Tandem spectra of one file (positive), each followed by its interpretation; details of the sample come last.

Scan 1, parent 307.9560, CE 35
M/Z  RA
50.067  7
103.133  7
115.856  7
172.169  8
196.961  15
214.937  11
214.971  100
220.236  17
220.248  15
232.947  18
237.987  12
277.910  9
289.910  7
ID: Reads as inorganic or metal-containing ion. Confidence 0.80. Retention time: 17.6 min.

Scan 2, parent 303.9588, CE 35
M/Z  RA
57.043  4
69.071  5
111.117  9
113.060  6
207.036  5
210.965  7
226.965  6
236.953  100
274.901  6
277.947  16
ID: Reads as inorganic or metal-containing ion. Confidence 0.80. Retention time: 17.7 min.

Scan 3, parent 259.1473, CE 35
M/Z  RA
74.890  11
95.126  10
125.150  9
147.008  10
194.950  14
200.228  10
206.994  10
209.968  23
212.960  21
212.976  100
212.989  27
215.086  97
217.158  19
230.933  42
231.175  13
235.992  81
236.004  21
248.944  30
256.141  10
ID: Reads as inorganic or metal-containing ion. A better scan would help confirm this. Confidence 0.78. Retention time: 17.7 min.

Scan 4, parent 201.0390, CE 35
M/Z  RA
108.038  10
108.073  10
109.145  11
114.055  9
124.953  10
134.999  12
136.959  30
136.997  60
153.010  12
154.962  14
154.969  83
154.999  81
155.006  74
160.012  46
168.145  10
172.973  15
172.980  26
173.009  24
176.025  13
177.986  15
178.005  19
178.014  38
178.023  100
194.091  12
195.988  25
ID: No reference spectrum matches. No confident formula. Mass differences fit C2H4 to 173.009, C2H6O to 154.999. Small ions: 173.009 C6H5O6+. Retention time: 17.7 min.

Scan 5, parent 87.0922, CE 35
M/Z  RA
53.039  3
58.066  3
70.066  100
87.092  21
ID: C4H11N2+; most likely C4H10N2 as [M+H]+. No structure assigned. Confidence 0.85. Retention time: 17.7 min.
Possible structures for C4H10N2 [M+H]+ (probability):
- 2-methylprop-1-ene-1,1-diamine, CC(C)=C(N)N 11%
- 1-imino-2-methylpropan-2-amine, CC(C)(N)C=N 4%
- but-3-ene-1,1-diamine, C=CCC(N)N 4%
- 2-(methylideneamino)propan-2-amine, C=NC(C)(C)N 4%
- pyrrolidin-3-amine, NC1CCNC1 3%
- none of these 74%
Peak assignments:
- 70.066 C4H8N+ (NH3 lost)
- 87.092 C4H11N2+ (precursor)

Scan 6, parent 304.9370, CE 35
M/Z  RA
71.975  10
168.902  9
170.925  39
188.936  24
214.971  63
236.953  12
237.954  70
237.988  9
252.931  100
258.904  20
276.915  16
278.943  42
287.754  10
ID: Reads as inorganic or metal-containing ion. Confidence 0.80. Retention time: 17.7 min.

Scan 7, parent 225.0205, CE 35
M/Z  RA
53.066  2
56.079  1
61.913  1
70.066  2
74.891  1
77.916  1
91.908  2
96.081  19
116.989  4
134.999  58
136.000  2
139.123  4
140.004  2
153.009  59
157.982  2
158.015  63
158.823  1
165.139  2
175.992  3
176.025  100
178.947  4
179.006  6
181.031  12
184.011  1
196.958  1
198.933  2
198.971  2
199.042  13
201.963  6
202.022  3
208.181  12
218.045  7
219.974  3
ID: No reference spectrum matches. No confident formula. Mass differences fit CO2 to 181.031. Retention time: 17.7 min.

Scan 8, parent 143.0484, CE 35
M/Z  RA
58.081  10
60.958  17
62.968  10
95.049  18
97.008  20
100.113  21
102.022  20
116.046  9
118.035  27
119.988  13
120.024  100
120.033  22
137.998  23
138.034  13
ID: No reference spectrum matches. No confident formula. Mass differences fit C2H6O to 97.008. Small ions: 95.049 C6H7O+. Retention time: 17.8 min.

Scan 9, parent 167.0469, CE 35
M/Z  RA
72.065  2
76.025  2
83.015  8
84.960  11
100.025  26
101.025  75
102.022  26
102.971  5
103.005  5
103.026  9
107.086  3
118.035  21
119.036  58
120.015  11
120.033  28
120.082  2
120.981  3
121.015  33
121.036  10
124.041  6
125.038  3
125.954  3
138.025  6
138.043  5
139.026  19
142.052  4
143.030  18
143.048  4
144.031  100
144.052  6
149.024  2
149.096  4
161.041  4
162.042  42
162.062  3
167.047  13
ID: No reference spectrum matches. No confident formula. Retention time: 17.8 min.

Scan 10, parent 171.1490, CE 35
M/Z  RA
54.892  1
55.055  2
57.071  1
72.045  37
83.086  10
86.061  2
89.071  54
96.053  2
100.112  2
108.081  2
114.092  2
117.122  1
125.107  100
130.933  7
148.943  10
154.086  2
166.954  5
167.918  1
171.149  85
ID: C9H19N2O+; most likely C9H18N2O as [M+H]+. No structure assigned. A better scan would help confirm this. Confidence 0.90. Retention time: 17.8 min.
Possible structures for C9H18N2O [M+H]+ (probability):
- 3-Cyclohexyl-1,1-dimethylurea, CN(C)C(=O)NC1CCCCC1 14%
- none of these 86%
Peak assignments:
- 72.045 C3H6NO+ (C6H13N lost)
- 83.086 C6H11+ (C3H8N2O lost)
- 89.071 C3H9N2O+ (C6H10 lost)
- 125.107 C7H13N2+ (C2H6O lost)
- 171.149 C9H19N2O+ (precursor)

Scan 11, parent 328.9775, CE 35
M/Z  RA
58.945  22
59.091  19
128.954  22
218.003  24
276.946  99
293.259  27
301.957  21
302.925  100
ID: Reads as inorganic or metal-containing ion. Confidence 0.80. Retention time: 17.8 min.

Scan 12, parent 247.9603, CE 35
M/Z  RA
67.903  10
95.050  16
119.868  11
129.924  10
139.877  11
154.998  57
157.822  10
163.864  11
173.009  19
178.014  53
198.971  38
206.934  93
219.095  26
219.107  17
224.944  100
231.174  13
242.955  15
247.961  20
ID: Reads as inorganic or metal-containing ion. A better scan would help confirm this. Confidence 0.78. Retention time: 17.8 min.

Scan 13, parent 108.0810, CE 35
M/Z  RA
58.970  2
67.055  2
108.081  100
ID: Ion formula probably C7H10N+. Possibly formed in the source. Confidence 0.69. Retention time: 17.8 min.
Peak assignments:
- 67.055 C5H7+ (C2H3N lost)
- 108.081 C7H10N+ (precursor)

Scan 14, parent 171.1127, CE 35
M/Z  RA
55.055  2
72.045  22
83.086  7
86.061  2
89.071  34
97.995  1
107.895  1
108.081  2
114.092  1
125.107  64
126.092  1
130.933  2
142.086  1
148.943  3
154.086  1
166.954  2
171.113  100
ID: C8H15N2O2+; most likely C8H14N2O2 as [M+H]+. No structure assigned. Likely class: Carboxylic acids and derivatives. Confidence 0.84. The spectrum may be mixed. Retention time: 17.8 min.
Peak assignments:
- 72.045 C3H6NO+ (C5H9NO lost)
- 83.086 C6H11+ (C2H4N2O2 lost)
- 89.071 C3H9N2O+ (C5H6O lost)
- 125.107 C7H13N2+ (CH2O2 lost)
- 171.113 C8H15N2O2+ (precursor)

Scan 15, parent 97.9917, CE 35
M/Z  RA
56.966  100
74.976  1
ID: Reads as inorganic or metal-containing ion. A better scan would help confirm this. Confidence 0.78. Retention time: 17.9 min.

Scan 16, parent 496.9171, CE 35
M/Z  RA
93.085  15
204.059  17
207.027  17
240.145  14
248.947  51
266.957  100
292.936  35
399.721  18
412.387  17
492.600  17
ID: Reads as inorganic or metal-containing ion. Confidence 0.65. Retention time: 17.9 min.

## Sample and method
Acquired on: Q Exactive
Study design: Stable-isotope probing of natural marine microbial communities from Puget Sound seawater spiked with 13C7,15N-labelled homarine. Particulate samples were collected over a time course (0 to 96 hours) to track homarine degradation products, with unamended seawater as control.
Sample: material: marine particulate matter on filter; dose: 90 nM; setting: Puget Sound seawater, 8 m depth, summer; time: 12 hours; latitude and longitude as deposited: 48.15 N, 123.01 W; treatment: 13C7,15N-labelled homarine; method: HILIC positive mode DDA
Title: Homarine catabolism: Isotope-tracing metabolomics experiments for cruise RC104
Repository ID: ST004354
